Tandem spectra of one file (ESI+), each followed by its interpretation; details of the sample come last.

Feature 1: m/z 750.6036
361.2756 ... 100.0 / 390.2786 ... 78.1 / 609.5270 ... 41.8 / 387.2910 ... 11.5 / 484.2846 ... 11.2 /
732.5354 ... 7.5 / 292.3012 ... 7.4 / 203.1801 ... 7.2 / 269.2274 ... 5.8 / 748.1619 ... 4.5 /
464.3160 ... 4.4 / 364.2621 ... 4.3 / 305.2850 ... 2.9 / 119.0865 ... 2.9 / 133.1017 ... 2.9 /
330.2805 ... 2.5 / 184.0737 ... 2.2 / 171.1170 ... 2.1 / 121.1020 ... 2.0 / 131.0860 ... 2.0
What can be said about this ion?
Tentatively the lipid PE O-36:0;O (C41H84NO8P, [M+H]+). Elutes at 6.7 min.

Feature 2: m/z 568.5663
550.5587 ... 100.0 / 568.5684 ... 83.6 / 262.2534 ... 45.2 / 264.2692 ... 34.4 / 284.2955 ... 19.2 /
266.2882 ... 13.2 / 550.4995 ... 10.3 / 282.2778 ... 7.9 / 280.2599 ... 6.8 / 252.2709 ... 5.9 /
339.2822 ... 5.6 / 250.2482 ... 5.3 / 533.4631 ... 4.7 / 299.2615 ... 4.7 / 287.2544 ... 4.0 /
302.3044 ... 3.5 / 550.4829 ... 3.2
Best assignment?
Likely formula C36H73NO3 ([M+H]+, ion C36H74NO3+). Likely class: Sphingolipids. Elutes at 7.0 min.

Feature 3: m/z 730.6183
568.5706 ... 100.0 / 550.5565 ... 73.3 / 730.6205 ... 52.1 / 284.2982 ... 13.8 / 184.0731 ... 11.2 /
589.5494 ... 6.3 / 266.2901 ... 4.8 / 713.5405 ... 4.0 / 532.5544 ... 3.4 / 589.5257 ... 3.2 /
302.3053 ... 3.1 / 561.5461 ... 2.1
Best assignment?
Mass differences fit C6H12O6 to 550.5565. Peaks explained: 568.5706 C36H74NO3+, 550.5565 C36H72NO2+. Probably HexCer 36:0;O2, C42H83NO8, as [M+H]+. Elutes at 7.0 min.

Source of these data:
Species named by the depositors: Homo sapiens/Rattus norvegicus
Sample: method: QTOF positive mode
Data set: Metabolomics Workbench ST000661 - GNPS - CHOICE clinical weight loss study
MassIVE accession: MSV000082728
